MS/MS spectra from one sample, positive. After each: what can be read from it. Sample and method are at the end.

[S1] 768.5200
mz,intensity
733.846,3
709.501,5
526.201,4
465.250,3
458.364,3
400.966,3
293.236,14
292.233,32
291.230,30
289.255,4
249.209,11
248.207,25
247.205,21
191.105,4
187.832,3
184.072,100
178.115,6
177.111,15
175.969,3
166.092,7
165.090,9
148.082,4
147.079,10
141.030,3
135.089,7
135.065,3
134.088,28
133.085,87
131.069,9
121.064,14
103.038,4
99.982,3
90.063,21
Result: Low-mass fragments fit 165.090 C10H13O2+, 133.085 C6H13O3+, 131.069 C6H11O3+, 121.064 C8H9O+. Often a marker: 133.085 (polyethylene glycol unit); isomers are possible. Retention 869 s.

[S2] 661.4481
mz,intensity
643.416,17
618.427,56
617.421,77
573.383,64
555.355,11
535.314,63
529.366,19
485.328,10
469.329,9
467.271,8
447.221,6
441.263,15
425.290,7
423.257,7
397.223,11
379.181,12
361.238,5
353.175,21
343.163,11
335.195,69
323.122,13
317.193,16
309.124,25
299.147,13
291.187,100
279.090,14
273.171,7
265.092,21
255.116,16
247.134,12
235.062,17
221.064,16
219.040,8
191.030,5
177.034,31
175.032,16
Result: Tentative composition C35H65O11+. This scan alone may not settle the call. Some main peaks are unassigned, so the spectrum may be mixed. Retention 867 s.

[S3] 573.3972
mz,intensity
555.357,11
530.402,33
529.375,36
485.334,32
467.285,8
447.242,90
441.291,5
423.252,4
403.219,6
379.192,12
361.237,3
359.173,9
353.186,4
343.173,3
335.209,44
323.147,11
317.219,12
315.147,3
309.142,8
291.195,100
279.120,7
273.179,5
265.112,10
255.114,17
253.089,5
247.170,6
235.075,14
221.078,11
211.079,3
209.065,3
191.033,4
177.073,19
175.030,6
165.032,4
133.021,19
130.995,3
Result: Tentative composition C31H57O9+. This scan alone may not settle the call. Some main peaks are unassigned, so the spectrum may be mixed. Retention 886 s.

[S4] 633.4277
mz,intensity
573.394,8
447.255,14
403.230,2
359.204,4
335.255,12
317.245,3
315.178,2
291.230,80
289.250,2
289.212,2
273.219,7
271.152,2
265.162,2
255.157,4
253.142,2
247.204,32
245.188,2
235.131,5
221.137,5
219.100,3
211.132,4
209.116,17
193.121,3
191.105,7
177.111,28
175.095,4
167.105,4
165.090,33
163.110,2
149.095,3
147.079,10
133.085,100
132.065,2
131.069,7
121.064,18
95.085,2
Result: Tentative composition C32H61N2O10+. Retention 865 s.
Structure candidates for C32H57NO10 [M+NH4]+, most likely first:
CCCCCCCCCc1ccc(OCCOCCOCCOCCOCCOCCOCCOCCOC(N)=O)cc1 (in silico), p=0.18
not listed, p=0.82
Fragment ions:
121.064 = C8H9O+
131.069 = C6H11O3+
133.085 = C6H13O3+
147.079 = C10H11O+
165.090 = C10H13O2+
177.111 = C8H17O4+
191.105 = C12H15O2+
209.116 = C12H17O3+
221.137 = C10H21O5+
235.131 = C14H19O3+
247.204 = C17H27O+
273.219 = C19H29O+
291.230 = C19H31O2+
335.255 = C21H35O3+
447.255 = C22H39O9+
573.394 = C31H57O9+

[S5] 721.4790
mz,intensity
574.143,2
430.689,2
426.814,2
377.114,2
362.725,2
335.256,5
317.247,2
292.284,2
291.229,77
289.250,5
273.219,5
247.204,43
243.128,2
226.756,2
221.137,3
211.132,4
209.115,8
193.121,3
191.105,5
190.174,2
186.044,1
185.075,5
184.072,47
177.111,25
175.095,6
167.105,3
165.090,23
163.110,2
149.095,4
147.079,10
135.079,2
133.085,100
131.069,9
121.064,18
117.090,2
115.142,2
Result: Low-mass fragments fit 133.085 C6H13O3+, 131.069 C6H11O3+, 121.064 C8H9O+. Often a marker: 133.085 (polyethylene glycol unit); isomers are possible. Retention 847 s.

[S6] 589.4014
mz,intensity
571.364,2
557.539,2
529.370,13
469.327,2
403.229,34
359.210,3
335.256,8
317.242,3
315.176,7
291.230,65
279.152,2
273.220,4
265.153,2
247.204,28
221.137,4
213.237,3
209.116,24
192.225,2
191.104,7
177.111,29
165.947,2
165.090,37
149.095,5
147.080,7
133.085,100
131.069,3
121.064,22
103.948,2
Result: Likely formula C30H53NO9 ([M+NH4]+, ion C30H57N2O9+). Retention 878 s.
Structure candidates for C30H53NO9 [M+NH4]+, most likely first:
CCCCCCCCCc1ccc(OCCOCCOCCOCCOCCOCCOCCOC(N)=O)cc1 (in silico), p=0.11
not listed, p=0.89
Fragment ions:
121.064 = C8H9O+
133.085 = C6H13O3+
147.080 = C10H11O+
149.095 = C10H13O+
165.090 = C10H13O2+
177.111 = C8H17O4+
209.116 = C12H17O3+
247.204 = C17H27O+
273.220 = C19H29O+
291.230 = C19H31O2+
335.256 = C21H35O3+
403.229 = C20H35O8+
529.370 = C29H53O8+

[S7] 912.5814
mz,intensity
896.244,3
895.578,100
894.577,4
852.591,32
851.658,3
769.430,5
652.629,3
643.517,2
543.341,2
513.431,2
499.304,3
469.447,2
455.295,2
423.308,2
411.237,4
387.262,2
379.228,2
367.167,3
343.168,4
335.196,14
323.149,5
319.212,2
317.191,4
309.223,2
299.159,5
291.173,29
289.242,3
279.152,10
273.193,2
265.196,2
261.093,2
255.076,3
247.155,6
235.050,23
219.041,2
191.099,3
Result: Tentative composition C45H86NO17+. This scan alone may not settle the call. Retention 880 s.
Fragment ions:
291.173 = C21H23O+
343.168 = C24H23O2+
895.578 = C45H85NO16+•

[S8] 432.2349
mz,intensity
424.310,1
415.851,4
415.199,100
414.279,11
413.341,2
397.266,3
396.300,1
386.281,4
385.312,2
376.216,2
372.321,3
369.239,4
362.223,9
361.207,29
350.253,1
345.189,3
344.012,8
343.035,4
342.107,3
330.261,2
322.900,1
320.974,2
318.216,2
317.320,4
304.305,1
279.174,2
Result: Tentative composition C24H34NO6+. This scan alone may not settle the call. Retention 890 s.

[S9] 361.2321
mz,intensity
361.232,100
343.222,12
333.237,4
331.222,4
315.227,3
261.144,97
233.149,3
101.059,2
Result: Likely formula C20H34O4 ([M+Na]+, ion C20H34NaO4+). Another ion of the same compound would help confirm this. Retention 883 s.
Fragment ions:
261.144 = C14H22NaO3+
331.222 = C19H32NaO3+
343.222 = C20H32NaO3+
361.232 = C20H34NaO4+ precursor

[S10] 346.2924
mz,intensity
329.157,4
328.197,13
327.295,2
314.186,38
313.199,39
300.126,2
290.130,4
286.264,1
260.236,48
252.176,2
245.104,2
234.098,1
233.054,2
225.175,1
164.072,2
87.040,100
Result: Tentative composition C19H40NO4+. This scan alone may not settle the call. Some main peaks are unassigned, so the spectrum may be mixed. Retention 862 s.

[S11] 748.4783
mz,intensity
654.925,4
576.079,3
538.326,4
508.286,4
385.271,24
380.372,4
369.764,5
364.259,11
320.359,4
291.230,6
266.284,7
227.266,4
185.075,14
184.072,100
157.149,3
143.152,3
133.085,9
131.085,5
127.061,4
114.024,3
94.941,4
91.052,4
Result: Low-mass fragments fit 133.085 C6H13O3+, 131.085 C10H11+. Retention 860 s.

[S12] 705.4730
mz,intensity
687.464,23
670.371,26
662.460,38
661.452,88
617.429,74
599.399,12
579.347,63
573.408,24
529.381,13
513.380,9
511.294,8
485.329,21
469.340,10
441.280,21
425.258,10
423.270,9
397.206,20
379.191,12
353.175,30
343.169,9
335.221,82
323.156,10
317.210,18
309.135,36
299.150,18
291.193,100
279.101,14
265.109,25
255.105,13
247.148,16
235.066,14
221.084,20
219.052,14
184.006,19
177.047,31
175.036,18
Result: Tentative composition C37H69O12+. This scan alone may not settle the call. Retention 862 s.

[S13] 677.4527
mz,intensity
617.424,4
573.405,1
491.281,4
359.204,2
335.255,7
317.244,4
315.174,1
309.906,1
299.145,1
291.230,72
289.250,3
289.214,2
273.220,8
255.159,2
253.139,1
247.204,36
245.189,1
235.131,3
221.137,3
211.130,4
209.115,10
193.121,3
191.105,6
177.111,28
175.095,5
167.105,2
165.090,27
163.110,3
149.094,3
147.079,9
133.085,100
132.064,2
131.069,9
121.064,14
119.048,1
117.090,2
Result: Low-mass fragments fit 133.085 C6H13O3+, 131.069 C6H11O3+, 121.064 C8H9O+. Often a marker: 133.085 (polyethylene glycol unit); isomers are possible. Ranked ion formulas (unconfirmed): C34H65N2O11+ (94% of fragment height). Retention 855 s.

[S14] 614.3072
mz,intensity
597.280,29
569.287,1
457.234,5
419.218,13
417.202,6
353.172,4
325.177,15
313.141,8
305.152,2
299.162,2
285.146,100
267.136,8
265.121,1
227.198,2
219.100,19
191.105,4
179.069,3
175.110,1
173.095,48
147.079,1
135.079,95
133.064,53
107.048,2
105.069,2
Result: Tentatively CC(C)(c1ccc(OCC(O)COc2ccc(Cc3ccc(OCC4CO4)cc3)cc2)cc1)c1ccc(OCC2CO2)cc1 or a related isomer (C37H40O7, [M+NH4]+). Retention 882 s.
Fragment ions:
133.064 = C9H9O+
135.079 = C9H11O+
173.095 = C12H13O+
191.105 = C12H15O2+
219.100 = C13H15O3+
267.136 = C18H19O2+
285.146 = C18H21O3+
313.141 = C19H21O4+
325.177 = C21H25O3+
353.172 = C22H25O4+
417.202 = C27H29O4+
419.218 = C27H31O4+
457.234 = C30H33O4+
597.280 = C37H41O7+

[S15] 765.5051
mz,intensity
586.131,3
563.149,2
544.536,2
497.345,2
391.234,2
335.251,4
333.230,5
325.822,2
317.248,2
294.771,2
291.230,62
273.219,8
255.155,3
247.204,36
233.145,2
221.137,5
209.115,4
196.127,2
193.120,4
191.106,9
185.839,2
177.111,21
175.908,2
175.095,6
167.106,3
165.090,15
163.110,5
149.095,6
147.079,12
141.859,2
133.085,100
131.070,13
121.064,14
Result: Tentative composition C38H73N2O13+. Retention 890 s.
Fragment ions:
121.064 = C8H9O+
131.070 = C6H11O3+
133.085 = C6H13O3+
147.079 = C10H11O+
149.095 = C10H13O+
163.110 = C11H15O+
165.090 = C10H13O2+
175.095 = C8H15O4+
177.111 = C8H17O4+
191.106 = C12H15O2+
221.137 = C10H21O5+
247.204 = C17H27O+
273.219 = C19H29O+
291.230 = C19H31O2+
333.230 = C23H29N2+

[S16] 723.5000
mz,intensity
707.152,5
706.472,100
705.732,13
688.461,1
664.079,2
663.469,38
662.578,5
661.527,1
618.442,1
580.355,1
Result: Ranked ion formulas (unconfirmed): C42H67N4O6+ (61% of fragment height). Retention 863 s.

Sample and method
Organism or sample type: Homo sapiens
MS platform: LTQ Orbitrap Velos
Preparation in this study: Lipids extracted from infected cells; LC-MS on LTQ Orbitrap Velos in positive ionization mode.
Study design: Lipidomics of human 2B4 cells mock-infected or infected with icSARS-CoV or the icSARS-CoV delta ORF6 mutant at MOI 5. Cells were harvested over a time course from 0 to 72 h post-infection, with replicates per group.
Dose: MOI 5
Method: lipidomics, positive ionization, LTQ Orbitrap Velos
Material: cells
Time: 24 h post-infection
Strain: 2B4
Treatment: icSARS-CoV delta ORF6 mutant infection
Dataset: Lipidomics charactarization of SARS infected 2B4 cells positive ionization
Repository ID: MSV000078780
